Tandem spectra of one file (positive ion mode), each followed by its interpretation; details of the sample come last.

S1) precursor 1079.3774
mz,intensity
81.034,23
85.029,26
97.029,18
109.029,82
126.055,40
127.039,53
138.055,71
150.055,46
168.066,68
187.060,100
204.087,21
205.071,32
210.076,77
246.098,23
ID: Fragments with one fitting formula: 168.066 C8H10NO3+, 138.055 C7H8NO2+, 127.039 C6H7O3+, 126.055 C6H8NO2+, 109.029 C6H5O2+, 97.029 C5H5O2+, 85.029 C4H5O2+, 81.034 C5H5O+. No formula scored well. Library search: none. RT = 0.7 min

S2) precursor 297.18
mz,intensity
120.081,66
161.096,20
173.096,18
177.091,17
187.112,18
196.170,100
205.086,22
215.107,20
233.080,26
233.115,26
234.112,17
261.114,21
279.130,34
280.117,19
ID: Fragments with one fitting formula: 120.081 C8H10N+. Commonly read as 120.081 (phenylalanine immonium), though other structures fit. No formula scored well. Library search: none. RT = 3.5 min

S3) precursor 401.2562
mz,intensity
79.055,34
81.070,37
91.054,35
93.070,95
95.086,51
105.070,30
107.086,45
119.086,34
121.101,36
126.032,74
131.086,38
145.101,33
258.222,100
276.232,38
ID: Fragments with one fitting formula: 131.086 C10H11+, 121.101 C9H13+, 119.086 C9H11+, 107.086 C8H11+, 105.070 C8H9+, 95.086 C7H11+, 93.070 C7H9+, 91.054 C7H7+, 81.070 C6H9+, 79.055 C6H7+. Commonly read as 91.054 (benzyl or tropylium), though other structures fit. No formula scored well. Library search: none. RT = 8.1 min

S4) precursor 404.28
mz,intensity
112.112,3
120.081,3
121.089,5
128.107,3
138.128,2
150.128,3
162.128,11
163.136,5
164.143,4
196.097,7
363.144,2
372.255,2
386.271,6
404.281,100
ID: Fragments with one fitting formula: 164.143 C11H18N+, 162.128 C11H16N+, 150.128 C10H16N+, 138.128 C9H16N+, 128.107 C7H14NO+, 120.081 C8H10N+, 112.112 C7H14N+. Commonly read as 120.081 (phenylalanine immonium), though other structures fit. No formula scored well. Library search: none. RT = 5.8 min

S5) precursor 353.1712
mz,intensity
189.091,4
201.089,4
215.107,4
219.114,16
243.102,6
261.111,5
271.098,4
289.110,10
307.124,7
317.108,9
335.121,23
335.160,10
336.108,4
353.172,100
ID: No formula scored well. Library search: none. RT = 3.0 min

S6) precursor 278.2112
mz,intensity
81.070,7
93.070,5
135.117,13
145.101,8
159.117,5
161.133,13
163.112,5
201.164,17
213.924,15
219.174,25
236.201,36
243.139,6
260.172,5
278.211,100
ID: Fragments with one fitting formula: 163.112 C11H15O+, 161.133 C12H17+, 159.117 C12H15+, 135.117 C10H15+, 93.070 C7H9+, 81.070 C6H9+. No formula scored well. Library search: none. RT = 8.0 min

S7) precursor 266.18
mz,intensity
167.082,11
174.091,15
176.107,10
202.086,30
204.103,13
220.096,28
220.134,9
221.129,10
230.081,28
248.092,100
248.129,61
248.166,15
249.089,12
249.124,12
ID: No formula scored well. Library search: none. RT = 2.4 min

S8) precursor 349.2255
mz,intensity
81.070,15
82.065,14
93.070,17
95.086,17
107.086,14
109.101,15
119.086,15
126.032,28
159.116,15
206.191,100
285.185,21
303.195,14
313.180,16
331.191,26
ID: Fragments with one fitting formula: 159.116 C12H15+, 119.086 C9H11+, 109.101 C8H13+, 107.086 C8H11+, 95.086 C7H11+, 93.070 C7H9+, 82.065 C5H8N+, 81.070 C6H9+. No formula scored well. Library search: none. RT = 8.7 min

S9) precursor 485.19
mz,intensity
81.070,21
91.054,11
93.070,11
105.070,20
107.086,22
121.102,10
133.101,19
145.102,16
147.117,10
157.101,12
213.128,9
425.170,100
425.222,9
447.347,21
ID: Fragments with one fitting formula: 147.117 C11H15+, 121.102 C9H13+, 107.086 C8H11+, 105.070 C8H9+, 93.070 C7H9+, 91.054 C7H7+, 81.070 C6H9+. No formula scored well. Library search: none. RT = 7.5 min

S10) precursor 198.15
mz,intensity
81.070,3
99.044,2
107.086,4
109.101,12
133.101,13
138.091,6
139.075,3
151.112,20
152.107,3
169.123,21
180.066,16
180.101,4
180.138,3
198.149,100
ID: Fragments with one fitting formula: 169.123 C10H17O2+, 152.107 C9H14NO+, 151.112 C10H15O+, 138.091 C8H12NO+, 109.101 C8H13+, 107.086 C8H11+, 99.044 C5H7O2+, 81.070 C6H9+. No formula scored well. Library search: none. RT = 3.0 min

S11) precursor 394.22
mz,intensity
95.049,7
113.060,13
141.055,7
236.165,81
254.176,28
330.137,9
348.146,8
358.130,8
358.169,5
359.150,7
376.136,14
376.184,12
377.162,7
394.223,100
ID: Fragments with one fitting formula: 141.055 C7H9O3+, 113.060 C6H9O2+, 95.049 C6H7O+. No formula scored well. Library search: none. RT = 4.9 min

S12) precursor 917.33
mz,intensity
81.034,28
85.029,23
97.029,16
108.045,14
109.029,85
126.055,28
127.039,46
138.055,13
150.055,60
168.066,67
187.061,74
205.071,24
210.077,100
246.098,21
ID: Fragments with one fitting formula: 168.066 C8H10NO3+, 138.055 C7H8NO2+, 127.039 C6H7O3+, 126.055 C6H8NO2+, 109.029 C6H5O2+, 108.045 C6H6NO+, 97.029 C5H5O2+, 85.029 C4H5O2+, 81.034 C5H5O+. No formula scored well. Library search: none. RT = 2.7 min

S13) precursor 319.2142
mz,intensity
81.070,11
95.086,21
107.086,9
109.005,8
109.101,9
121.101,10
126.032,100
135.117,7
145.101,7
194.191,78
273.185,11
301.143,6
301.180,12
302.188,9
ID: Fragments with one fitting formula: 135.117 C10H15+, 121.101 C9H13+, 109.101 C8H13+, 107.086 C8H11+, 95.086 C7H11+, 81.070 C6H9+. No formula scored well. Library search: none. RT = 9.0 min

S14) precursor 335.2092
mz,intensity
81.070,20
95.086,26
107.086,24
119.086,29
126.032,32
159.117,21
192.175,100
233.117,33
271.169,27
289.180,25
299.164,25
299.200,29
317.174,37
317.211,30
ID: Fragments with one fitting formula: 159.117 C12H15+, 119.086 C9H11+, 107.086 C8H11+, 95.086 C7H11+, 81.070 C6H9+. No formula scored well. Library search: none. RT = 8.7 min

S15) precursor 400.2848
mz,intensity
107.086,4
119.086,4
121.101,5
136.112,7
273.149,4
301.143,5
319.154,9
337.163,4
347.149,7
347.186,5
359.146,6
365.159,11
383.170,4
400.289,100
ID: Fragments with one fitting formula: 136.112 C9H14N+, 121.101 C9H13+, 119.086 C9H11+, 107.086 C8H11+. No formula scored well. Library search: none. RT = 6.3 min

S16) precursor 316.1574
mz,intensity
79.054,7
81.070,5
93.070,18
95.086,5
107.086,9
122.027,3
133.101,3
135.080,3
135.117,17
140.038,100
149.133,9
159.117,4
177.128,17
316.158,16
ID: Fragments with one fitting formula: 149.133 C11H17+, 135.117 C10H15+, 107.086 C8H11+, 95.086 C7H11+, 93.070 C7H9+, 81.070 C6H9+, 79.054 C6H7+. No formula scored well. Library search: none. RT = 7.3 min

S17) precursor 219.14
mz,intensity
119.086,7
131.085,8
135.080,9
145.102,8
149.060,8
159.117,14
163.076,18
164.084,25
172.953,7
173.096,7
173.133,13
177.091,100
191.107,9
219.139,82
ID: Fragments with one fitting formula: 173.133 C13H17+, 159.117 C12H15+, 119.086 C9H11+. No formula scored well. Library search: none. RT = 8.7 min

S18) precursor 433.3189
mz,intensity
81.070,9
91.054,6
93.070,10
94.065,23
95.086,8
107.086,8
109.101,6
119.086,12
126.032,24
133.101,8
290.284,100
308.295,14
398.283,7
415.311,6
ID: Fragments with one fitting formula: 119.086 C9H11+, 109.101 C8H13+, 107.086 C8H11+, 95.086 C7H11+, 94.065 C6H8N+, 93.070 C7H9+, 91.054 C7H7+, 81.070 C6H9+. No formula scored well. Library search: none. RT = 9.5 min

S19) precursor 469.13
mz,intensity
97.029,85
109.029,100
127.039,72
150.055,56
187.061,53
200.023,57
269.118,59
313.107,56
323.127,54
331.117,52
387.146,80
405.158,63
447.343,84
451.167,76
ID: Fragments with one fitting formula: 127.039 C6H7O3+, 109.029 C6H5O2+, 97.029 C5H5O2+. No formula scored well. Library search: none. RT = 3.6 min

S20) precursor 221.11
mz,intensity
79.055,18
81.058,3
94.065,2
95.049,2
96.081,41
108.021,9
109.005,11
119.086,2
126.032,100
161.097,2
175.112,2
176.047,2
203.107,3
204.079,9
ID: Fragments with one fitting formula: 96.081 C6H10N+, 79.055 C6H7+. No formula scored well. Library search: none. RT = 8.7 min

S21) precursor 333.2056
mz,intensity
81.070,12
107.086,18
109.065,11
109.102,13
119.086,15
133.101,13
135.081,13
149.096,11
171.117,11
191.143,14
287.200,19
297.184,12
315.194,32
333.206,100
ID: Fragments with one fitting formula: 171.117 C13H15+, 149.096 C10H13O+, 135.081 C9H11O+, 119.086 C9H11+, 109.102 C8H13+, 109.065 C7H9O+, 107.086 C8H11+, 81.070 C6H9+. No formula scored well. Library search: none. RT = 9.8 min

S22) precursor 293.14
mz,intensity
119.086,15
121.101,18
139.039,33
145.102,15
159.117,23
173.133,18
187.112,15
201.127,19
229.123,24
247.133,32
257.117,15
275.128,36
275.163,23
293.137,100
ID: Fragments with one fitting formula: 173.133 C13H17+, 159.117 C12H15+, 139.039 C7H7O3+, 121.101 C9H13+, 119.086 C9H11+. No formula scored well. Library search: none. RT = 6.7 min

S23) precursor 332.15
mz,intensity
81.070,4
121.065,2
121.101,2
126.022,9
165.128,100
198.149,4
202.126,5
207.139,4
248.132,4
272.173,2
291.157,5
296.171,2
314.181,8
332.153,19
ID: Fragments with one fitting formula: 165.128 C11H17O+. No formula scored well. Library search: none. RT = 7.7 min

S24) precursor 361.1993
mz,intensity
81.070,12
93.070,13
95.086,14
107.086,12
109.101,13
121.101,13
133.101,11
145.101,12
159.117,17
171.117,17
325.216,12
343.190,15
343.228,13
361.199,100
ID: Fragments with one fitting formula: 171.117 C13H15+, 159.117 C12H15+, 121.101 C9H13+, 109.101 C8H13+, 107.086 C8H11+, 95.086 C7H11+, 93.070 C7H9+, 81.070 C6H9+. No formula scored well. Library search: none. RT = 9.7 min

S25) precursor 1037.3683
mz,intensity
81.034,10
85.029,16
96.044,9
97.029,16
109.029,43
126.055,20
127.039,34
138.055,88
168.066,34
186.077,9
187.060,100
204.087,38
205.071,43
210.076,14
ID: Fragments with one fitting formula: 168.066 C8H10NO3+, 138.055 C7H8NO2+, 127.039 C6H7O3+, 126.055 C6H8NO2+, 109.029 C6H5O2+, 97.029 C5H5O2+, 96.044 C5H6NO+, 85.029 C4H5O2+, 81.034 C5H5O+. No formula scored well. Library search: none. RT = 0.7 min

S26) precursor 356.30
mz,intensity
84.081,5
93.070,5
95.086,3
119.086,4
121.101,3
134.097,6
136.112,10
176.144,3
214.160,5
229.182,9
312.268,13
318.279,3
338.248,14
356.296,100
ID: Fragments with one fitting formula: 136.112 C9H14N+, 134.097 C9H12N+, 121.101 C9H13+, 119.086 C9H11+, 95.086 C7H11+, 93.070 C7H9+, 84.081 C5H10N+. Commonly read as 84.081 (lysine or pipecolate immonium), though other structures fit. No formula scored well. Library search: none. RT = 7.9 min

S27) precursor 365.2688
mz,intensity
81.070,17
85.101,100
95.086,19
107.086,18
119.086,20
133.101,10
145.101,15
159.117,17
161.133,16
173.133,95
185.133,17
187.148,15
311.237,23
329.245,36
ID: Fragments with one fitting formula: 173.133 C13H17+, 161.133 C12H17+, 159.117 C12H15+, 119.086 C9H11+, 107.086 C8H11+, 95.086 C7H11+, 85.101 C6H13+, 81.070 C6H9+. No formula scored well. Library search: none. RT = 10.4 min

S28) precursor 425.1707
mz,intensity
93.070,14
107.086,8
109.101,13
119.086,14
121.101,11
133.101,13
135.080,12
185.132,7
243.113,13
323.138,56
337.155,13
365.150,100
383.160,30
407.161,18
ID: Fragments with one fitting formula: 135.080 C9H11O+, 121.101 C9H13+, 119.086 C9H11+, 109.101 C8H13+, 107.086 C8H11+, 93.070 C7H9+. No formula scored well. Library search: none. RT = 7.8 min

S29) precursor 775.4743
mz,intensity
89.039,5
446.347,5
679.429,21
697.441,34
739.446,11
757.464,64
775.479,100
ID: Fragments with one fitting formula: 89.039 C7H5+. No formula scored well. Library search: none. RT = 8.4 min

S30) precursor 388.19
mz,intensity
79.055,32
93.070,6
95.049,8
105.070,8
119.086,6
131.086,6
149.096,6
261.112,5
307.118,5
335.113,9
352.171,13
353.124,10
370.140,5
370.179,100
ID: Likely metal adduct ion. RT = 3.3 min

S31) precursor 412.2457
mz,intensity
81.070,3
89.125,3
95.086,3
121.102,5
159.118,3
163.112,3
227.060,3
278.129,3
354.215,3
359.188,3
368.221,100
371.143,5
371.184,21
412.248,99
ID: No formula scored well. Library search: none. RT = 8.1 min

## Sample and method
Source given for the study: environmental samples
Instrument: Q Exactive
Sample metadata: material: seawater dissolved organic matter; latitude and longitude as deposited: 34.85 N, 121.48 W; extract: PPL solid-phase extraction, methanol elution; method: C18 reverse phase, positive ESI, Q Exactive
Data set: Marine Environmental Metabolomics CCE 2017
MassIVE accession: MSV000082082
